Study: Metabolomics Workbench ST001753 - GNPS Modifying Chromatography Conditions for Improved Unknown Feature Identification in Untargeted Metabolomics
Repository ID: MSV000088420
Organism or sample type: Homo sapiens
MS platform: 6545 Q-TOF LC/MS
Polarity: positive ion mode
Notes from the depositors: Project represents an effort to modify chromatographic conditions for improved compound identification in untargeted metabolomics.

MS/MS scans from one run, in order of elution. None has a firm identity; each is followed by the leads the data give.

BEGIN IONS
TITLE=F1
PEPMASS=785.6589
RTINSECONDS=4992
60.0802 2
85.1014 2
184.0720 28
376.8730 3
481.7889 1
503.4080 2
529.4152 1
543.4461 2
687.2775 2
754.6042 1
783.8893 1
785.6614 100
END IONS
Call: Low-mass fragments fit 85.1014 C6H13+, 60.0802 C3H10N+. No formula scored well. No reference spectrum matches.

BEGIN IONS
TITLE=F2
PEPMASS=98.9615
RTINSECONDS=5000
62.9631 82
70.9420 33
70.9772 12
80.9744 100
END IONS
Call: Reads as inorganic or metal-containing ion.

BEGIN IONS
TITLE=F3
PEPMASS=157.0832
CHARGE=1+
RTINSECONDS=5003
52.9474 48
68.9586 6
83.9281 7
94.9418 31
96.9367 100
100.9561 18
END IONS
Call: Reads as inorganic or metal-containing ion.

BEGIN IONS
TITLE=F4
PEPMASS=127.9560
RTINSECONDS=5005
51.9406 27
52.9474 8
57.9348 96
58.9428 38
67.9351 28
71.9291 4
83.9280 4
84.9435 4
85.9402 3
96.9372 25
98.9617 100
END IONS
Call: Reads as inorganic or metal-containing ion.

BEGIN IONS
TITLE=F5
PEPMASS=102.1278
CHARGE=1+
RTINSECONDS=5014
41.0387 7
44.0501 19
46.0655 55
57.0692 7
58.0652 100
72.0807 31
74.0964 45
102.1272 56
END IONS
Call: Tentatively Triethylamine, CCN(CC)CC or a related isomer (C6H15N, [M+H]+). Class: Organonitrogen compounds.
Candidates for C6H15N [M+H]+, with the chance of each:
Triethylamine, CCN(CC)CC: 48%
other: 52%
Fragment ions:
41.0387 C3H5+
44.0501 C2H6N+
46.0655 C2H8N+
57.0692 C4H9+
58.0652 C3H8N+
72.0807 C4H10N+
74.0964 C4H12N+
102.1272 C6H16N+ precursor

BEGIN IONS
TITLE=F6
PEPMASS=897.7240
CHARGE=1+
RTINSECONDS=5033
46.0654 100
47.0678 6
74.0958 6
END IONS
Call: Low-mass fragments fit 74.0958 C4H12N+, 46.0654 C2H8N+. No formula scored well. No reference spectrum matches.

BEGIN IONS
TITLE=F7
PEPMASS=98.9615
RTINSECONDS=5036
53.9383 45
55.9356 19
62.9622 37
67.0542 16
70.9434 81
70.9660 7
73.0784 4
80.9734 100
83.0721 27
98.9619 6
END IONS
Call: Reads as inorganic or metal-containing ion.

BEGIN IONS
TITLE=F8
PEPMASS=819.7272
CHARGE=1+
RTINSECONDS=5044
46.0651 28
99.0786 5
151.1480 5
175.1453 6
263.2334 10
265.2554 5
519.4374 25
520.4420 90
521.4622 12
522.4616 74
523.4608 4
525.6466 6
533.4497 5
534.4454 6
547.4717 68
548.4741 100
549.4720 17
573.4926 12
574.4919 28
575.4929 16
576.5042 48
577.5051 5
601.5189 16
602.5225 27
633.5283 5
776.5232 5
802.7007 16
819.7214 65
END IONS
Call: Neutral losses: NH3 to 802.7007. Low-mass fragments fit 46.0651 C2H8N+. No formula scored well. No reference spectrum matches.

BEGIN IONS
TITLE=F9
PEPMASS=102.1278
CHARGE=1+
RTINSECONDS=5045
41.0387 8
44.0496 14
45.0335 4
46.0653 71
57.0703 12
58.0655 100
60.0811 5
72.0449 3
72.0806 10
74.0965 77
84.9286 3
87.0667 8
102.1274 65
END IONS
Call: Tentatively Triethylamine, CCN(CC)CC or a related isomer (C6H15N, [M+H]+). Class: Organonitrogen compounds.
Candidates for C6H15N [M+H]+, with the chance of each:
Triethylamine, CCN(CC)CC: 47%
other: 53%
Fragment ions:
41.0387 C3H5+
44.0496 C2H6N+
46.0653 C2H8N+
57.0703 C4H9+
58.0655 C3H8N+
60.0811 C3H10N+
72.0806 C4H10N+
74.0965 C4H12N+
102.1274 C6H16N+ precursor

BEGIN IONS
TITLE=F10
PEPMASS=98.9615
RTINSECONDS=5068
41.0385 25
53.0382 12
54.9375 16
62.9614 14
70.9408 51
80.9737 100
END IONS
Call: Reads as inorganic or metal-containing ion.

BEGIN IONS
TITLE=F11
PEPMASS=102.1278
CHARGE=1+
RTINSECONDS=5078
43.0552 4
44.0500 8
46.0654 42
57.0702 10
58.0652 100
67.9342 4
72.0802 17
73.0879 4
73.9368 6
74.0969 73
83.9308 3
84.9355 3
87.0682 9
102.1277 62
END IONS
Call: Tentatively Triethylamine, CCN(CC)CC or a related isomer (C6H15N, [M+H]+). Class: Organonitrogen compounds.
Candidates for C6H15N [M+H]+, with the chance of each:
Triethylamine, CCN(CC)CC: 47%
other: 53%
Fragment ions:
44.0500 C2H6N+
46.0654 C2H8N+
57.0702 C4H9+
58.0652 C3H8N+
72.0802 C4H10N+
74.0969 C4H12N+
102.1277 C6H16N+ precursor

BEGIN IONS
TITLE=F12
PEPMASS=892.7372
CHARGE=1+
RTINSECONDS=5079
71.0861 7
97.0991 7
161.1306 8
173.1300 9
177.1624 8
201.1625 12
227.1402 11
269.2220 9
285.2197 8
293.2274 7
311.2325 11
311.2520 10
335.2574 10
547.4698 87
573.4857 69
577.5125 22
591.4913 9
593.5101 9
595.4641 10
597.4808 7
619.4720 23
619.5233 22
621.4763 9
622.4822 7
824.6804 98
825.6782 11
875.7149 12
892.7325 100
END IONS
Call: Ion formula C57H98NO6+; adduct and structure open.

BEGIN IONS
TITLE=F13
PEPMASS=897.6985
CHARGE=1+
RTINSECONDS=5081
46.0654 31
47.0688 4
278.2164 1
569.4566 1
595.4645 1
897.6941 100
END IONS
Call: Ion formula C57H94NaO6+; adduct and structure open. This ion alone may not settle the call.

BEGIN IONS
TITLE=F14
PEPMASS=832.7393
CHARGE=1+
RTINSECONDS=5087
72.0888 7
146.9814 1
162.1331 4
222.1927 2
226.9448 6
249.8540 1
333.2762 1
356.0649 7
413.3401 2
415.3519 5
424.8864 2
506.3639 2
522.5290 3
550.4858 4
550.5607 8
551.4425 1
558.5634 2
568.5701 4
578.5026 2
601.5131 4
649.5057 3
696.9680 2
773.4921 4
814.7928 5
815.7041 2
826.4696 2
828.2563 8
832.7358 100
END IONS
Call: Best ion formula, uncertain: C52H98NO6+.

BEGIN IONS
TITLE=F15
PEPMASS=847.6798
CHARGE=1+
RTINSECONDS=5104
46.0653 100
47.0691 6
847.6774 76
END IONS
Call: Ion formula C53H92NaO6+; adduct and structure open. This ion alone may not settle the call. Some main peaks are unassigned, so the spectrum may be mixed.

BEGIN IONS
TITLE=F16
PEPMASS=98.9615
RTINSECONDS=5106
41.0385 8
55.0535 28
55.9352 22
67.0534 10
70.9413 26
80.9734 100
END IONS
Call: Reads as inorganic or metal-containing ion.

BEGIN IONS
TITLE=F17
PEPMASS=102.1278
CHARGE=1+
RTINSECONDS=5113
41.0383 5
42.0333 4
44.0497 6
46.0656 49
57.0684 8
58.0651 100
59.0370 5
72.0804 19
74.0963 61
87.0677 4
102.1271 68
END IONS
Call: Tentatively Triethylamine, CCN(CC)CC or a related isomer (C6H15N, [M+H]+). Class: Organonitrogen compounds.
Candidates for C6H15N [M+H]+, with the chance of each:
Triethylamine, CCN(CC)CC: 47%
other: 53%
Fragment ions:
41.0383 C3H5+
44.0497 C2H6N+
46.0656 C2H8N+
58.0651 C3H8N+
72.0804 C4H10N+
74.0963 C4H12N+
102.1271 C6H16N+ precursor

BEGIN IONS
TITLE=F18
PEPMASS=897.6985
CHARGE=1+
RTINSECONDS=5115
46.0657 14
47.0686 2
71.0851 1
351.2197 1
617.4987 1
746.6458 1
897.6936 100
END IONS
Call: Ion formula C57H94NaO6+; adduct and structure open. This ion alone may not settle the call.

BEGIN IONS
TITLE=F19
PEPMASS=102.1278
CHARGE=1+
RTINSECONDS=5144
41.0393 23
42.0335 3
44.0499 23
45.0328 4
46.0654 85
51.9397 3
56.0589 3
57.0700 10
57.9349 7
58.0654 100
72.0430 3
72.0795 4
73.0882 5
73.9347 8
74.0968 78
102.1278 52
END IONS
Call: Tentatively Triethylamine, CCN(CC)CC or a related isomer (C6H15N, [M+H]+). Class: Organonitrogen compounds.
Candidates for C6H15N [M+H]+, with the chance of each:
Triethylamine, CCN(CC)CC: 47%
other: 53%
Fragment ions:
41.0393 C3H5+
44.0499 C2H6N+
46.0654 C2H8N+
57.0700 C4H9+
58.0654 C3H8N+
74.0968 C4H12N+
102.1278 C6H16N+ precursor
